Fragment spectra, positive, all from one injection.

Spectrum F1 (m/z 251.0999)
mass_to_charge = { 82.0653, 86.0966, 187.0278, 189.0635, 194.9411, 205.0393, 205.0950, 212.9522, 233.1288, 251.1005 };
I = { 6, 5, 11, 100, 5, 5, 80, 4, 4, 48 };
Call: Ion formula probably C10H16N2NaO4+. (p = 0.59). It comes off at 357 s.
Assigned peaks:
- 251.1005 C10H16N2NaO4+ precursor
- 205.0950 C9H14N2NaO2+ loss of CH2O2
- 189.0635 C8H10N2NaO2+ loss of C2H6O2
- 86.0966 C5H12N+ loss of C5H4NNaO4
- 82.0653 C5H8N+ loss of C5H8NNaO4

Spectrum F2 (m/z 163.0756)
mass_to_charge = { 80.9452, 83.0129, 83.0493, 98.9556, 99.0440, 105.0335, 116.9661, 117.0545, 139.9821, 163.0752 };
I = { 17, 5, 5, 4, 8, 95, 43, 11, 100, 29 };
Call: Composition C10H11O2+; not identified further. Some main peaks are unassigned, so the spectrum may be mixed. It comes off at 352 s.

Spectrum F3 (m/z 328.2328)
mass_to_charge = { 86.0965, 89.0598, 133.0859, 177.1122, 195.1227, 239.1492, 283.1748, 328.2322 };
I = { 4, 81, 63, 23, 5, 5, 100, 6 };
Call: Tentatively CCOCCOCCOCCOCCOCCOCCO (C14H30O7, [M+NH4]+). Likely class: Organooxygen compounds. (p = 0.63). It comes off at 357 s.
Assigned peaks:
- 328.2322 C14H34NO7+ precursor
- 283.1748 C12H27O7+ loss of C2H7N
- 239.1492 C10H23O6+ loss of C4H11NO
- 195.1227 C8H19O5+ loss of C6H15NO2
- 177.1122 C8H17O4+ loss of C6H17NO3
- 133.0859 C6H13O3+ loss of C8H21NO4
- 89.0598 C4H9O2+
Ranked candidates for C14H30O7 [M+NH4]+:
- CCOCCOCCOCCOCCOCCOCCO, p=63%
- not listed, p=37%

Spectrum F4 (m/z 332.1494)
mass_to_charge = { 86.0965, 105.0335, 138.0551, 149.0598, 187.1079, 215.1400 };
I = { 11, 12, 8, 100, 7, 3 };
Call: Ion formula probably C18H22NO5+. (p = 0.88). It comes off at 349 s.
Assigned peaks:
- 149.0598 C9H9O2+ loss of C9H13NO3
- 138.0551 C7H8NO2+ loss of C11H14O3
- 105.0335 C7H5O+
- 86.0965 C5H12N+
Ranked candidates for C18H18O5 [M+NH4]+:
- Diethylene glycol dibenzoate, O=C(OCCOCCOC(=O)c1ccccc1)c1ccccc1, p=26%
- not listed, p=74%

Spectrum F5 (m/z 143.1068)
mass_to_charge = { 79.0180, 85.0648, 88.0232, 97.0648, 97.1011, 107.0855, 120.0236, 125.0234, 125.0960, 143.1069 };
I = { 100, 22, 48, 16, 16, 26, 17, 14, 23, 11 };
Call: Likely formula C8H14O2 ([M+H]+, ion C8H15O2+). It comes off at 352 s.

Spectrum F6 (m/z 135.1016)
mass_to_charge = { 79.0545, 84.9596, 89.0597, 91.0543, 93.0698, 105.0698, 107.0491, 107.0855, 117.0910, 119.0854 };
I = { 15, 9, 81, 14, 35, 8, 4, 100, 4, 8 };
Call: Composition C6H15O3+; not identified further. It comes off at 354 s.

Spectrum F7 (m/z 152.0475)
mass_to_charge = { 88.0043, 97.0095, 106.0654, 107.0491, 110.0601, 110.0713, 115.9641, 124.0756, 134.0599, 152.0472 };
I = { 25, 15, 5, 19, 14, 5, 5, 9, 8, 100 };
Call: Unknown. It comes off at 349 s.

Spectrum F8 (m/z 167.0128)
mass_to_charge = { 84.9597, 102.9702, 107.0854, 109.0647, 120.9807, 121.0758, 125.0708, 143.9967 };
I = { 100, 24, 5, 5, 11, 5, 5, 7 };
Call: Likely inorganic or metal-containing ion. (p = 0.80). It comes off at 352 s.
